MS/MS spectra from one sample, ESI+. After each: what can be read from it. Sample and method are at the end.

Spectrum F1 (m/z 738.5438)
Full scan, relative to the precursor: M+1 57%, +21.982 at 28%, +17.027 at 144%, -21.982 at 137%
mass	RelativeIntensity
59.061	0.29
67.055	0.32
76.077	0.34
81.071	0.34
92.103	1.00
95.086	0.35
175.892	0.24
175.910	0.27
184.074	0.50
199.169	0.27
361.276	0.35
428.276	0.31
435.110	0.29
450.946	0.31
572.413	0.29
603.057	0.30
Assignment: Best ion formula, uncertain: C42H77NO7P+. Some main peaks are unassigned, so the spectrum may be mixed. RT 3.1 min. Energy setting: 30.

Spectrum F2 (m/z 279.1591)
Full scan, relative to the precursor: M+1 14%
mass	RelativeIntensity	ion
57.071	0.19	C4H9+
98.976	0.07
149.023	1.00	C8H5O3+
Assignment: Tentatively MEHP, CCCCC(CC)COC(=O)c1ccccc1C(=O)O (C16H22O4, [M+H]+). Class: Benzene and substituted derivatives. Estimated probability 0.55. RT 3.1 min. Energy setting: 30.
Chance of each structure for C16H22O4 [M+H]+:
  MEHP, CCCCC(CC)COC(=O)c1ccccc1C(=O)O (55%)
  Dibutyl phthalate, CCCCOC(=O)c1ccccc1C(=O)OCCCC (8%)
  Octyl hydrogen phthalate, CCCCCCCCOC(=O)c1ccccc1C(=O)O (6%)
  Diisobutyl phthalate, CC(C)COC(=O)c1ccccc1C(=O)OCC(C)C (4%)
  something else (27%)

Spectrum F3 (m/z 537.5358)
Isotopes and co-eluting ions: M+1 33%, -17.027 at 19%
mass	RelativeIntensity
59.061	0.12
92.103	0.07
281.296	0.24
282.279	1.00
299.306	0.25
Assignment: Ion formula C34H69N2O2+; adduct and structure open. RT 3.1 min. Energy setting: 30.

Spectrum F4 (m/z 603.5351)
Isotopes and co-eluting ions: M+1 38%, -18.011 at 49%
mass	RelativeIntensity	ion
55.055	0.24	C4H7+
57.071	0.29	C4H9+
59.061	0.41
67.055	0.33	C5H7+
69.071	0.63	C5H9+
81.071	0.76	C6H9+
83.086	0.47	C6H11+
85.102	0.18	C6H13+
92.100	0.40
92.106	0.31
93.070	0.20	C7H9+
95.081	0.16
95.086	1.00	C7H11+
97.102	0.54	C7H13+
109.102	0.72	C8H13+
121.101	0.34	C9H13+
123.117	0.22	C9H15+
135.117	0.28	C10H15+
149.132	0.17
152.083	0.15	C9H12O2+•
215.220	0.16
263.258	0.16
313.271	0.18
438.396	0.17
603.529	0.47
Assignment: Ion C39H71O4+, likely [M+H-H2O]+ of C39H72O5; structure open. Class: Glycerolipids. Estimated probability 0.90. RT 3.1 min. Energy setting: 30.

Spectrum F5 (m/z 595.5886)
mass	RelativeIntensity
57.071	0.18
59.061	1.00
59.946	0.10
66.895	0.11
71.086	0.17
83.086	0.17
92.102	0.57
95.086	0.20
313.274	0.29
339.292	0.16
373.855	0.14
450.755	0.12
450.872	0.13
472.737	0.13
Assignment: Fragments with one fitting formula: 95.086 C7H11+, 83.086 C6H11+, 71.086 C5H11+, 59.061 C2H7N2+, 57.071 C4H9+. Formula: undetermined. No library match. The spectrum may be mixed. RT 3.1 min. Energy setting: 30.

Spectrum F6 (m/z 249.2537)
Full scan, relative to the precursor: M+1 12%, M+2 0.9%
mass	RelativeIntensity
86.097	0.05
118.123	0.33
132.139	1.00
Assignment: Fragments with one fitting formula: 132.139 C7H18NO+, 118.123 C6H16NO+. Formula: undetermined. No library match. RT 3.2 min. Energy setting: 30.

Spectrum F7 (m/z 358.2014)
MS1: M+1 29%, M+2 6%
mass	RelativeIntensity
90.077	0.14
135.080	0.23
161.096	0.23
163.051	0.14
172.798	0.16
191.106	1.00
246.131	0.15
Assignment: Ion formula C21H28NO4+; adduct and structure open. This scan alone may not settle the call. RT 3.2 min. Energy setting: 30.

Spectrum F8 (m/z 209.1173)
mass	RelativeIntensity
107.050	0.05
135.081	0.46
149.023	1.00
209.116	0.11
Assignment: Ion formula C12H17O3+; adduct and structure open. Some main peaks are unassigned, so the spectrum may be mixed. The spectrum may be mixed. RT 3.2 min. Energy setting: 30.

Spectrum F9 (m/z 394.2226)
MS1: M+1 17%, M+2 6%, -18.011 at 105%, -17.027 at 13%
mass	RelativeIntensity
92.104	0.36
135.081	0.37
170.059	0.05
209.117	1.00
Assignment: Best ion formula, uncertain: C21H32NO6+. This scan alone may not settle the call. RT 3.2 min. Energy setting: 30.

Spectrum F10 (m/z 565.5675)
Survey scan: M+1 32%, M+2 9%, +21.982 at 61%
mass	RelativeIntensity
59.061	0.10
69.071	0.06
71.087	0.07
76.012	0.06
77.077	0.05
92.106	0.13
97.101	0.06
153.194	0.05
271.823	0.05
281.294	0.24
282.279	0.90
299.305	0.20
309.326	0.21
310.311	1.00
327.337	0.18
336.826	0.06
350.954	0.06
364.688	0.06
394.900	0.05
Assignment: Best ion formula, uncertain: C36H73N2O2+. Another ion of the same compound would help confirm this. RT 3.2 min. Energy setting: 30.

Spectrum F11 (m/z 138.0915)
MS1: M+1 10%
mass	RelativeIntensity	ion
92.103	0.01
93.070	0.01	C7H9+ (loss of CH3NO)
96.081	0.01	C6H10N+ (loss of C2H2O)
110.097	0.01	C7H12N+ (loss of CO)
138.091	1.00	precursor
Assignment: Ion formula C8H12NO+; adduct and structure open. This scan alone may not settle the call. Estimated probability 0.98. RT 3.2 min. Energy setting: 30.
Chance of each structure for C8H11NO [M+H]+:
  1,2,3,4,5,6-hexahydro-7H-cyclopenta[b]pyridin-7-one, O=C1CCC2=C1NCCC2 (17%)
  something else (83%)

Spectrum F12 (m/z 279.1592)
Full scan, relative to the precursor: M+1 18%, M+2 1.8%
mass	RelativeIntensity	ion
57.071	0.17	C4H9+
92.101	0.06
98.976	0.08
109.102	0.05	C8H13+
116.987	0.04
149.024	1.00	C8H5O3+
177.043	0.04
Assignment: Tentatively MEHP, CCCCC(CC)COC(=O)c1ccccc1C(=O)O (C16H22O4, [M+H]+). Class: Benzene and substituted derivatives. Estimated probability 0.54. RT 3.2 min. Energy setting: 30.
Chance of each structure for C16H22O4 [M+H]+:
  MEHP, CCCCC(CC)COC(=O)c1ccccc1C(=O)O (54%)
  Dibutyl phthalate, CCCCOC(=O)c1ccccc1C(=O)OCCCC (8%)
  Octyl hydrogen phthalate, CCCCCCCCOC(=O)c1ccccc1C(=O)O (6%)
  Diisobutyl phthalate, CC(C)COC(=O)c1ccccc1C(=O)OCC(C)C (4%)
  something else (28%)

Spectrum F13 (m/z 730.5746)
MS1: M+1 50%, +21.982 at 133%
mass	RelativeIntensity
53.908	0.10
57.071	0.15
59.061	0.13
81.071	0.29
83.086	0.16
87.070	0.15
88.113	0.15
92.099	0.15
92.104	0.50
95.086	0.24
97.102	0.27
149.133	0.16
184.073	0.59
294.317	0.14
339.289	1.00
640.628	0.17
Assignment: Ion formula C41H81NO7P+; adduct and structure open. RT 3.2 min. Energy setting: 30.

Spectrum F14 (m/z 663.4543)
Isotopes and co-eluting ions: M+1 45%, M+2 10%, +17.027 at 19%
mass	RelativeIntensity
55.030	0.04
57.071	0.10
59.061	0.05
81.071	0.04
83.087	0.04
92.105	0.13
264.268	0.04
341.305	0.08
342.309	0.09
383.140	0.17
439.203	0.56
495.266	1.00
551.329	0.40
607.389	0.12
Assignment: Ion formula C42H64O4P+; adduct and structure open. This scan alone may not settle the call. RT 3.3 min. Energy setting: 30.

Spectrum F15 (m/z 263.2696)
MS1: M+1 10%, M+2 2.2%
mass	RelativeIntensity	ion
92.101	0.05
132.139	1.00	C7H18NO+
146.154	0.11	C8H20NO+
Assignment: Best ion formula, uncertain: C14H35N2O2+. This scan alone may not settle the call. Estimated probability 0.82. RT 3.3 min. Energy setting: 30.

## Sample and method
Organism: Homo sapiens
Acquired on: Thermo Q Exactive Orbitrap
Extract: methanol
Strain: A375
Method: positive ion mode, C18 reversed phase
Material: melanoma cells
Sample: chromatography: Reversed phase; Phenomenex Kinetex C18 (30 x 2.1mm,1.7 um)
Project: Ranolazine induced metabolic rewiring improves melanoma responses to targeted therapy and immunotherapy - lipidomics
Accession: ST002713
